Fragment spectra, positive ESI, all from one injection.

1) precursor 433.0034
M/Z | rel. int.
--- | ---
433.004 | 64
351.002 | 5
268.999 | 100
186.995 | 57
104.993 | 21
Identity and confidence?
Probably not a sample metabolite as such: salt cluster ion, C10H15O10Na6+. Confidence 0.83. RT = 0.4 min

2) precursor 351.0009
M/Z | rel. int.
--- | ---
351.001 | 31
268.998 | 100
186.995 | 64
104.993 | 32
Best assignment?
Probably not a sample metabolite as such: salt cluster ion, C8H12O8Na5+. Confidence 0.88. RT = 0.4 min

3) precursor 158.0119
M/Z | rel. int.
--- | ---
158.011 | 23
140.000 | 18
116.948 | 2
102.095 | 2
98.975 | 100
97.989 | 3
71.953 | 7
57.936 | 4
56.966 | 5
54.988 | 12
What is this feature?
Likely inorganic or metal-containing ion. Confidence 0.80. RT = 1.6 min

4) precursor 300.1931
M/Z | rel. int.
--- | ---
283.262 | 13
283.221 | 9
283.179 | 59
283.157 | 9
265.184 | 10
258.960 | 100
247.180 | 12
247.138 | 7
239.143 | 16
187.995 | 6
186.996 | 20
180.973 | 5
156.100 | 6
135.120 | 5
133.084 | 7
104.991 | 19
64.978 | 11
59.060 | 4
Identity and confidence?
Tentative composition C14H26N3O4+. This spectrum alone may not be enough to confirm it. Some main peaks are unassigned, so the spectrum may be mixed. RT = 0.4 min

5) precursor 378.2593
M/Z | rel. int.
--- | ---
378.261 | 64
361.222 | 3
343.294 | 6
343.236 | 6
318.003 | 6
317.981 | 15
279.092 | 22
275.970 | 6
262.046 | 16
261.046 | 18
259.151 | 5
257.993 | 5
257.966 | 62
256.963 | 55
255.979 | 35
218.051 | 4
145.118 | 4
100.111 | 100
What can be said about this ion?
The ion is C20H37NNaO4+. This ion alone may not settle the call. RT = 1.3 min

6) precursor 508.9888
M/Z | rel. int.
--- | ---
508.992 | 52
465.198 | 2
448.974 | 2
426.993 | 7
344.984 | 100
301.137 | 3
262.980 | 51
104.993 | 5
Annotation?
Likely inorganic or metal-containing ion. Confidence 0.80. RT = 0.4 min

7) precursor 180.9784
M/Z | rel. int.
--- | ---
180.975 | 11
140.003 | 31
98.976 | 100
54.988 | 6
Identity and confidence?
Likely inorganic or metal-containing ion. Confidence 0.80. RT = 1.5 min

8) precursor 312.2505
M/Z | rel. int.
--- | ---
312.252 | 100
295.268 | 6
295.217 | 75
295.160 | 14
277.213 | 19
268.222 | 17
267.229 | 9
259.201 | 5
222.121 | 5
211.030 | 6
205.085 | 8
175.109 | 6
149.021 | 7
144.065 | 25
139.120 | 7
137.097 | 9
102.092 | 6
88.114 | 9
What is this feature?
Tentative composition C18H34NO3+. This spectrum alone may not be enough to confirm it. RT = 0.9 min

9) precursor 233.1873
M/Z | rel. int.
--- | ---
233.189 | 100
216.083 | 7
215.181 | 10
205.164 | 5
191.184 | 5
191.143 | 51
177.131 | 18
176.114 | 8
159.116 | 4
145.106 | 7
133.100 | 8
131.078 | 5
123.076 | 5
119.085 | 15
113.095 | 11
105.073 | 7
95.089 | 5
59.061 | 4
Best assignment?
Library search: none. No confident formula. Low-mass fragments fit 59.061 C2H7N2+. RT = 1.0 min

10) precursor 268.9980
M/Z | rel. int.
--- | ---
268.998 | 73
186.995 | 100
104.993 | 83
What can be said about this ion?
Probably not a sample metabolite as such: salt cluster ion, C6H9O6Na4+. Confidence 0.97. RT = 0.4 min

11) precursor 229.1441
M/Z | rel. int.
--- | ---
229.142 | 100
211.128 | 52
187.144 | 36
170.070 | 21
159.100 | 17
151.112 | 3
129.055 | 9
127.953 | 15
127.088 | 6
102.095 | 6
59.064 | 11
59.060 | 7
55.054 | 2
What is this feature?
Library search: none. No confident formula. Precursor loses C3H9N to 170.070. RT = 1.2 min

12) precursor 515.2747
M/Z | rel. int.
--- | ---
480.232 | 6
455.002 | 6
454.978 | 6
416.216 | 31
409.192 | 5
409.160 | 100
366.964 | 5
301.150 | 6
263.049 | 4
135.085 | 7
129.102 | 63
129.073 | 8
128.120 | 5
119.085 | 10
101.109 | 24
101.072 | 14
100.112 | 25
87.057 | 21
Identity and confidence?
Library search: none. No confident formula. Low-mass fragments fit 101.072 C4H9N2O+, 100.112 C6H14N+, 87.057 C3H7N2O+. RT = 0.6 min

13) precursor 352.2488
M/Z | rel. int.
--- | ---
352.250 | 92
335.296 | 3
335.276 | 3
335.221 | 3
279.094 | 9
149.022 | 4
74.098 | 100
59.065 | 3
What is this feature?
The ion is C20H34NO4+. This scan alone may not settle the call. RT = 1.4 min

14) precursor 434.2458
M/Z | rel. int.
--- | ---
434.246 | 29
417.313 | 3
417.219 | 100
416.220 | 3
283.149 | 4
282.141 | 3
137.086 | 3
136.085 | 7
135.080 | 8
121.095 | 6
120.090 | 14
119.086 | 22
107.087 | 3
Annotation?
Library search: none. No confident formula. Precursor loses NH3 to 417.219. Low-mass fragments fit 119.086 C9H11+. RT = 0.7 min

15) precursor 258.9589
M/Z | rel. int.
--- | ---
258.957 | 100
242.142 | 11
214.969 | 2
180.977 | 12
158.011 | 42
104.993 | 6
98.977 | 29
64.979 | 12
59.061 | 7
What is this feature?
Likely inorganic or metal-containing ion. Confidence 0.80. RT = 0.4 min

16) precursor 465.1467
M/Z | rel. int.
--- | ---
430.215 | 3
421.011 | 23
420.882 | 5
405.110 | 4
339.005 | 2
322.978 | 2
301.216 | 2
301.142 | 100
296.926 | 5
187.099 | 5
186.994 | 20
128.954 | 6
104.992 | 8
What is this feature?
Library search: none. Ranked ion formulas (unconfirmed): C25H25N2O5S+ (score 0.10, explains 53%). RT = 0.5 min

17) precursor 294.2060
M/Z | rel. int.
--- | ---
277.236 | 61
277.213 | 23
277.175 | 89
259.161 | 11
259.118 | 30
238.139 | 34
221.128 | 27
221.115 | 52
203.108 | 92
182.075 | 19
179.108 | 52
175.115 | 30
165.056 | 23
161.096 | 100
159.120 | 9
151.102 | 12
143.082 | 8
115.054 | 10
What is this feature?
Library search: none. No confident formula. RT = 1.0 min

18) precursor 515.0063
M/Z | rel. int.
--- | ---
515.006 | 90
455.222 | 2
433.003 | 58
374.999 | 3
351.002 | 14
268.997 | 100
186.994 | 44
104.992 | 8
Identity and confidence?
Probably not a sample metabolite as such: salt cluster ion, C12H18O12Na7+. Confidence 0.92. RT = 0.4 min

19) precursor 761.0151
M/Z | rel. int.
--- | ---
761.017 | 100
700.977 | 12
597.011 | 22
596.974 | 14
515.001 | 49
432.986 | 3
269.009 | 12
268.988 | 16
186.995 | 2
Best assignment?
Probably not a sample metabolite as such: salt cluster ion, C18H27O18Na10+. This scan alone may not settle the call. Confidence 0.85. RT = 0.4 min

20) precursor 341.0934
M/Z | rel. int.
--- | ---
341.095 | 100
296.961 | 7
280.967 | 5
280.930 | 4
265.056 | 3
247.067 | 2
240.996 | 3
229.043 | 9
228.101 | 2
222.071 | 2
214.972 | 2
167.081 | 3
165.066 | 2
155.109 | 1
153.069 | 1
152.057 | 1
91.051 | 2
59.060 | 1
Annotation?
Likely formula C19H17O4P ([M+H]+, ion C19H18O4P+). RT = 1.0 min

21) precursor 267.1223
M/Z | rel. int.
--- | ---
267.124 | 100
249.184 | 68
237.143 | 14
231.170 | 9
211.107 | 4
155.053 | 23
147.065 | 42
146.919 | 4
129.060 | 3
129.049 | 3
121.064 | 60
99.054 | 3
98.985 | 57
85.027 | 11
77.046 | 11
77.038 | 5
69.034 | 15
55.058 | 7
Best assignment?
Tentative composition C14H19O5+. This scan alone may not settle the call. RT = 0.6 min

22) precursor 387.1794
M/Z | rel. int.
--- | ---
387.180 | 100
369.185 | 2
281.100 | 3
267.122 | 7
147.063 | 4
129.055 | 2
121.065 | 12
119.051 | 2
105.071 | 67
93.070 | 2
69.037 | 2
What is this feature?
Likely formula C22H26O6 ([M+H]+, ion C22H27O6+). Confidence 0.89. RT = 0.7 min.
Peaks: 387.180 = C22H27O6+ precursor; 281.100 = C14H17O6+; 267.122 = C14H19O5+; 121.065 = C8H9O+; 105.071 = C8H9+
Ranked candidates for C22H26O6 [M+H]+: Cc1ccc(C2OC3COC(c4ccc(C)cc4)OC3C(C(O)CO)O2)cc1 (51%); Cc1ccc(C2OCC(C3OC(c4ccc(C)cc4)OC3C(O)CO)O2)cc1 (5%); Cc1ccc(C2OCC(C(O)C(O)C3COC(c4ccc(C)cc4)O3)O2)cc1 (4%); something else (40%)

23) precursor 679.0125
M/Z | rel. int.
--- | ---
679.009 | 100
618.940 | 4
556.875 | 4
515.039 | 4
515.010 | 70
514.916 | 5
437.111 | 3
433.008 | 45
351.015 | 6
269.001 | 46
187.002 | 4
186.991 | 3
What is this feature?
Probably not a sample metabolite as such: salt cluster ion, C16H24O16Na9+. Confidence 0.87. RT = 0.4 min

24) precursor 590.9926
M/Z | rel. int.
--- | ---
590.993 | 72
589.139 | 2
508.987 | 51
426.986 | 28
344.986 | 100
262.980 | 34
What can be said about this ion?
Likely inorganic or metal-containing ion. Confidence 0.80. RT = 0.4 min

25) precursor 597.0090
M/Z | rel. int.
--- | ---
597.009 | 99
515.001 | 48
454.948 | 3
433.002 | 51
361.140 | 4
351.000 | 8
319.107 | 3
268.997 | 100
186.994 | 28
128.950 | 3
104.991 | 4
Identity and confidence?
Probably not a sample metabolite as such: salt cluster ion, C14H21O14Na8+. Confidence 0.87. RT = 0.4 min

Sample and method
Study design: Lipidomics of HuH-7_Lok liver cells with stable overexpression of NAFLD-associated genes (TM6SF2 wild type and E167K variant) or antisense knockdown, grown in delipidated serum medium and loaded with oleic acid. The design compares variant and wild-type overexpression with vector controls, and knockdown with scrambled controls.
Run type: standard
Method: positive mode QTOF
Material: lipid standards
Dataset: Metabolomics Workbench ST000680 - GNPS - Functional genomics study on Non Alcoholic fatty liver disease (NAFLD) - part III
